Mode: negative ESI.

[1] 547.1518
57.0346	4.3 [C3H5O-]
67.0191	4.1 [C4H3O-]
85.0296	13.2 [C4H5O2-]
87.0088	24.3 [C3H3O3-]
111.0089	100.0 [C5H3O3-]
125.0244	4.8 [C6H5O3-]
143.0351	7.9 [C6H7O4-]
173.0093	7.9 [C6H5O6-]
205.0356	37.4 [C7H9O7-]
Interpretation: Tentative composition C19H31O18-. Collision energy 27.5.
Possible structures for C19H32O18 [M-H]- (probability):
- O=C(O)C1(OC2C(CO)OC(OC3C(CO)OC(O)C(O)C3O)C(O)C2O)OC(CO)C(O)C(O)C1O 0.12
- other 0.88

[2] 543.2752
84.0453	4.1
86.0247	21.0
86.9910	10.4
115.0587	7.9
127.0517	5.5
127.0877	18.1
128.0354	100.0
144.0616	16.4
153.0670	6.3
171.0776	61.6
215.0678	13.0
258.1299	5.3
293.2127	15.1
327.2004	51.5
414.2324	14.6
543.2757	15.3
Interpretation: Ranked ion formulas (unconfirmed): C26H43N2O8S- (100% of fragment height). If right, neutral C26H44N2O8S, [M-H]-. Assuming C26H43N2O8S-: assigned ions: 414.2324 C21H36NO5S-, 327.2004 C18H31O3S-, 293.2127 C18H29O3-, 215.0678 C8H11N2O5-, 171.0776 C7H11N2O3-, 153.0670 C7H9N2O2-, 128.0354 C5H6NO3-, 127.0877 C6H11N2O-, 127.0517 C5H7N2O2-, 115.0587 C6H11S-, 86.9910 C3H3OS-, 86.0247 C3H4NO2-, 84.0453 C4H6NO-. Mass differences fit C5H7NO3 to 414.2324. Collision energy 27.5.

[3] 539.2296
59.0139	16.9 [C2H3O2-]
135.0452	7.1 [C8H7O2-]
147.0452	5.9 [C9H7O2-]
183.1388	8.0 [C11H19O2-]
211.1343	100.0 [C12H19O3-]
253.0934	12.4 [C9H17O8-]
267.0669	5.2 [C16H11O4-]
282.0907	4.4
283.0970	9.2 [C17H15O4-]
295.0978	10.5 [C18H15O4-]
297.1133	7.9 [C18H17O4-]
313.1090	9.5 [C18H17O5-]
325.1086	21.9 [C19H17O5-]
326.1154	5.9
327.1250	4.8 [C19H19O5-]
328.1325	5.6
339.1240	6.0 [C20H19O5-]
340.1320	22.0 [C20H20O5-•]
341.1388	12.7 [C20H21O5-]
352.1323	9.0
353.1402	4.7 [C21H21O5-]
360.1226	4.7
447.2249	10.2
476.1853	6.3
479.2089	5.5 [C28H31O7-]
491.2070	7.5 [C29H31O7-]
509.2186	70.6 [C29H33O8-]
521.2189	40.6 [C30H33O8-]
Interpretation: Tentative composition C30H35O9-. Collision energy 27.5.
Possible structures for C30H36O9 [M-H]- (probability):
- COc1cc(CC(CO)C(CO)Cc2cc(OC)c3c(c2)C(CO)C(c2ccc(O)c(OC)c2)O3)ccc1O 0.22
- other 0.78

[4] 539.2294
59.0139	4.7 [C2H3O2-]
121.0294	8.4 [C7H5O2-]
147.0452	4.8 [C9H7O2-]
149.0608	4.5 [C9H9O2-]
159.0453	5.7 [C10H7O2-]
160.0530	17.2 [C10H8O2-•]
161.0608	6.1 [C10H9O2-]
175.0762	13.9 [C11H11O2-]
177.0559	5.3 [C10H9O3-]
178.0637	5.2
269.0821	26.6 [C16H13O4-]
281.0806	4.1
283.0978	10.8 [C17H15O4-]
299.0927	19.1 [C17H15O5-]
311.0928	23.3 [C18H15O5-]
314.1162	33.9 [C18H18O5-•]
326.1163	18.3 [C19H18O5-•]
329.1397	100.0 [C19H21O5-]
341.1396	35.2 [C20H21O5-]
539.2290	7.9 [C30H35O9- precursor]
Interpretation: Tentative composition C30H35O9-. Collision energy 27.5.
Possible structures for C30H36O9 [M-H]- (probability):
- COc1cc(CC(CO)Oc2ccc(C3Oc4c(OC)cc(CCCO)cc4C3CO)cc2OC)ccc1O 0.19
- other 0.81

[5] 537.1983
109.0296	19.7 [C6H5O2-]
136.0166	13.6 [C7H4O3-•]
146.0374	4.3
151.0402	14.7 [C8H7O3-]
172.0530	4.7
175.0402	12.2 [C10H7O3-]
176.0478	7.4
189.0563	7.1 [C11H9O3-]
190.0634	9.6
191.0714	9.6 [C11H11O3-]
251.0717	5.9 [C16H11O3-]
267.0663	18.7 [C16H11O4-]
279.0666	17.2 [C17H11O4-]
282.0899	8.5
294.0901	8.7
297.0780	5.2 [C17H13O5-]
297.1138	19.3 [C18H17O4-]
312.1009	21.7 [C18H16O5-•]
327.1244	100.0 [C19H19O5-]
345.1348	9.1 [C19H21O6-]
357.1347	15.4 [C20H21O6-]
375.1451	11.2 [C20H23O7-]
447.1417	6.0
Interpretation: [M-H]- of C26H34O12; a weak lead is COc1cc(C2OCC(C(O)c3ccc(OC4OC(CO)C(O)C(O)C4O)c(OC)c3)C2CO)ccc1O or something close to it. Class: Lignan glycosides. Collision energy 27.5.
Possible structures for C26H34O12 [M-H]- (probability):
- COc1cc(C(O)C2COC(c3ccc(OC4OC(CO)C(O)C(O)C4O)c(OC)c3)C2CO)ccc1O 0.30
- COc1cc(C2OCC(C(O)c3ccc(OC4OC(CO)C(O)C(O)C4O)c(OC)c3)C2CO)ccc1O 0.15
- olivil 4-O-glucopyranoside, COc1cc(CC2(O)COC(c3ccc(OC4OC(CO)C(O)C(O)C4O)c(OC)c3)C2CO)ccc1O 0.03
- other 0.52

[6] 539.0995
117.0347	23.0 [C8H5O-]
133.0295	8.0 [C8H5O2-]
155.0501	8.9 [C11H7O-]
157.0291	6.7
164.0481	5.7
177.0194	39.0 [C9H5O4-]
196.0527	5.6
240.0436	10.3 [C14H8O4-•]
241.0504	4.6 [C14H9O4-]
251.0339	4.2
268.0373	3.9
331.0617	4.1 [C20H11O5-]
332.0676	4.0
359.0572	10.2 [C21H11O6-]
360.0642	27.8 [C21H12O6-•]
361.0722	95.6 [C21H13O6-]
387.0890	5.2 [C23H15O6-]
413.0677	5.9 [C24H13O7-]
539.0991	100.0 [C30H19O10- precursor]
Interpretation: Tentative composition C30H19O10-. Collision energy 27.5.

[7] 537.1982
108.0218	6.0
109.0296	20.4 [C6H5O2-]
123.0453	4.6 [C7H7O2-]
136.0166	10.6 [C7H4O3-•]
146.0375	5.0
151.0401	11.2 [C8H7O3-]
161.0606	4.1 [C10H9O2-]
175.0401	12.9 [C10H7O3-]
176.0479	29.3 [C10H8O3-•]
189.0557	7.6 [C11H9O3-]
190.0635	7.5
191.0716	38.6 [C11H11O3-]
251.0717	4.2 [C16H11O3-]
266.0583	4.3
267.0669	12.1 [C16H11O4-]
279.0666	16.2 [C17H11O4-]
281.0822	4.5 [C17H13O4-]
282.0908	4.6
294.0898	8.6
297.0778	4.8 [C17H13O5-]
297.1136	16.0 [C18H17O4-]
312.1008	25.9 [C18H16O5-•]
327.1244	100.0 [C19H19O5-]
345.1347	20.9 [C19H21O6-]
357.1350	15.7 [C20H21O6-]
375.1452	19.4 [C20H23O7-]
Interpretation: Likely formula C26H34O12 ([M-H]-, ion C26H33O12-). Class: Lignan glycosides. Collision energy 27.5.
Possible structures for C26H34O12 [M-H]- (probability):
- COc1cc(C(O)C2COC(c3ccc(OC4OC(CO)C(O)C(O)C4O)c(OC)c3)C2CO)ccc1O 0.08
- Olivil 4'-O-glucoside, COc1cc(C2OCC(O)(Cc3ccc(OC4OC(CO)C(O)C(O)C4O)c(OC)c3)C2CO)ccc1O 0.03
- other 0.89

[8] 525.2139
59.0139	4.4 [C2H3O2-]
106.0424	5.0
107.0503	34.2 [C7H7O-]
121.0295	8.3 [C7H5O2-]
134.0373	12.0 [C8H6O2-•]
135.0452	100.0 [C8H7O2-]
165.0556	28.7 [C9H9O3-]
180.0790	4.8
193.0864	5.9 [C11H13O3-]
211.1333	5.0 [C12H19O3-]
267.0666	5.2 [C16H11O4-]
269.0822	8.9 [C16H13O4-]
297.1140	4.0 [C18H17O4-]
311.0932	5.5 [C18H15O5-]
314.1161	5.1
326.1153	4.5
329.1401	5.9 [C19H21O5-]
341.1394	6.5 [C20H21O5-]
465.1922	4.6 [C27H29O7-]
477.1918	10.3 [C28H29O7-]
495.2025	32.3 [C28H31O8-]
507.2027	7.7 [C29H31O8-]
Interpretation: Tentative composition C29H33O9-. Collision energy 27.5.

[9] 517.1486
59.0139	66.7 [C2H3O2-]
68.9959	12.2
71.0140	37.4 [C3H3O2-]
89.0245	54.8 [C3H5O3-]
92.1012	15.1
96.9603	31.3
101.0244	16.9 [C4H5O3-]
112.9866	9.5
113.0244	13.3 [C5H5O3-]
119.0349	12.2 [C4H7O4-]
119.0504	30.8 [C8H7O-]
130.0875	40.1
149.0243	37.9 [C8H5O3-]
163.0403	10.6 [C9H7O3-]
164.0485	13.8 [C9H8O3-•]
172.0975	12.0
179.0562	12.1 [C6H11O6-]
191.0572	13.5 [C7H11O6-]
193.0145	38.2 [C9H5O5-]
208.0380	53.9 [C10H8O5-•]
223.0611	100.0 [C11H11O5-]
241.0510	71.4 [C14H9O4-]
255.0669	12.5 [C15H11O4-]
256.0740	50.2 [C15H12O4-•]
271.0978	85.0 [C16H15O4-]
287.0838	9.0 [C17H16ClO2-]
301.1089	8.5 [C17H17O5-]
517.1510	10.8 [C23H30ClO11- precursor]
Interpretation: [M+Cl]- of C23H30O11; a weak lead is Hovetrichoside A, COc1cc(C(CO)C(OC2OC(CO)C(O)C(O)C2O)c2ccc(O)c(OC)c2)ccc1O or something close to it. Collision energy 27.5.
Possible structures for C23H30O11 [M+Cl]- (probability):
- Hovetrichoside A, COc1cc(C(CO)C(OC2OC(CO)C(O)C(O)C2O)c2ccc(O)c(OC)c2)ccc1O 0.52
- other 0.48

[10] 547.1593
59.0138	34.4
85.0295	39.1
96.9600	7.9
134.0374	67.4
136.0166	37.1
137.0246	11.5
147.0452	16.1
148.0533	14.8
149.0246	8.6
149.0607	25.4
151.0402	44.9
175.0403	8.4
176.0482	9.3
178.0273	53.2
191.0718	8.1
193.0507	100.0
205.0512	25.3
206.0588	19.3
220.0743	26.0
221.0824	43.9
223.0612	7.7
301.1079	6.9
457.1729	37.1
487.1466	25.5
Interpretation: Ranked ion formulas (unconfirmed): C23H32O13P- (100% of fragment height). Fragments with one fitting formula: 85.0295 C4H5O2-, 59.0138 C2H3O2-. Collision energy 27.5.

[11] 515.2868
57.0345	21.9 [C3H5O-]
59.0138	100.0 [C2H3O2-]
71.0138	20.4 [C3H3O2-]
85.0297	5.4 [C4H5O2-]
89.0244	21.0 [C3H5O3-]
96.9599	6.5
99.0451	12.8 [C5H7O2-]
101.0244	11.9 [C4H5O3-]
113.0244	6.6 [C5H5O3-]
119.0349	8.4 [C4H7O4-]
125.0247	6.0 [C6H5O3-]
179.0562	9.1 [C6H11O6-]
293.2125	6.0 [C18H29O3-]
Interpretation: Likely formula C26H44O10 ([M-H]-, ion C26H43O10-). Collision energy 27.5.

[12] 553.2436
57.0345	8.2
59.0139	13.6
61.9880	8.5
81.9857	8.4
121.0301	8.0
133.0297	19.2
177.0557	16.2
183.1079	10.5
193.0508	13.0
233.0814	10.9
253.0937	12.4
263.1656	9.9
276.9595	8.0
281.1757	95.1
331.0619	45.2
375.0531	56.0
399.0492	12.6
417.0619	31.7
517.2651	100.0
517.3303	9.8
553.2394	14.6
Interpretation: Fragments with one fitting formula: 59.0139 C2H3O2-, 57.0345 C3H5O-. Collision energy 27.5.

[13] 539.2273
59.0138	42.8 [C2H3O2-]
61.9883	4.0
71.0140	20.6 [C3H3O2-]
73.0294	4.2 [C3H5O2-]
85.0296	2.9 [C4H5O2-]
89.0244	25.2 [C3H5O3-]
92.1010	4.6
101.0245	9.1 [C4H5O3-]
113.0244	4.4 [C5H5O3-]
119.0347	7.6 [C4H7O4-]
121.0295	3.5 [C7H5O2-]
123.0458	2.5 [C7H7O2-]
134.0380	3.1
137.0244	9.7 [C7H5O3-]
151.0403	2.5 [C8H7O3-]
152.9963	2.5 [C4H6ClO4-]
164.0477	9.2 [C9H8O3-•]
171.1024	4.0 [C9H15O3-]
179.0570	20.6 [C6H11O6-]
179.0712	4.0 [C10H11O3-]
192.0793	3.7
233.1536	3.1
287.0927	3.9 [C16H15O5-]
299.0926	8.0
377.1609	25.1
413.2204	3.6
503.2488	3.2 [C24H39O11-]
539.2284	100.0 [C24H40ClO11- precursor]
Interpretation: Tentative composition C24H40ClO11-. Collision energy 27.5.
Possible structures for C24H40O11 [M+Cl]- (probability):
- Blumenol C O-[apiosyl-(1->6)-glucoside], CC1=CC(=O)CC(C)(C)C1CCC(C)OC1OC(COC2OCC(O)(CO)C2O)C(O)C(O)C1O 0.08
- CC1=CC(=O)CC(C)(C)C1CCC(C)OC1OC(COC2OCC(O)C(O)C2O)C(O)C(O)C1O 0.06
- other 0.86

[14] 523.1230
59.0139	4.0 [C2H3O2-]
116.9287	7.0
134.0374	50.1 [C8H6O2-•]
137.0245	7.5 [C7H5O3-]
139.0399	4.1 [C7H7O3-]
149.0611	17.8 [C9H9O2-]
178.0272	38.6 [C9H6O4-•]
193.0507	100.0 [C10H9O4-]
487.1466	41.6 [C21H27O13-]
Interpretation: Likely COc1cc(C=CC(=O)O)ccc1OC1OC(CO)C(O)C(O)C1OC1OCC(O)(CO)C1O or a close isomer (C21H28O13, [M+Cl]-). Collision energy 27.5.
Possible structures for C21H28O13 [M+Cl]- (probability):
- COc1cc(C=CC(=O)O)ccc1OC1OC(CO)C(O)C(O)C1OC1OCC(O)(CO)C1O 0.26
- other 0.74

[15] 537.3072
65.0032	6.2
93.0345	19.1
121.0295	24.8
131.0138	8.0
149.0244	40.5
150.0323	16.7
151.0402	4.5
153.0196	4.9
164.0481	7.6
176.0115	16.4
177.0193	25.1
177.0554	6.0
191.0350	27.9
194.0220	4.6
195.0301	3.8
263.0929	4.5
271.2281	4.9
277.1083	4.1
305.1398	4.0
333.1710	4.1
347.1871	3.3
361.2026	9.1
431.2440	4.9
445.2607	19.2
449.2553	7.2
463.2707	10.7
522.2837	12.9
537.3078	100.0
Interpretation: Ranked ion formulas (unconfirmed): C29H45O9- (100% of fragment height). If right, neutral C29H46O9, [M-H]-. Assuming C29H45O9-: fragment formulas: 463.2707 C26H39O7-, 449.2553 C25H37O7-, 445.2607 C26H37O6-, 431.2440 C25H35O6-, 361.2026 C21H29O5-, 347.1871 C20H27O5-, 333.1710 C19H25O5-, 305.1398 C17H21O5-, 277.1083 C15H17O5-, 271.2281 C16H31O3-, 263.0929 C14H15O5-, 195.0301 C9H7O5-, 191.0350 C10H7O4-, 177.0554 C10H9O3-, 177.0193 C9H5O4-, 153.0196 C7H5O4-, 151.0402 C8H7O3-, 149.0244 C8H5O3-, 121.0295 C7H5O2-, 93.0345 C6H5O-, 65.0032 C4HO-. Collision energy 27.5.

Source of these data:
Species named by the depositors: Cycas revoluta
MS platform: Q Exactive
Dataset: Reference metabolome of Cycas revoluta, several tissues, redundant spectra removed
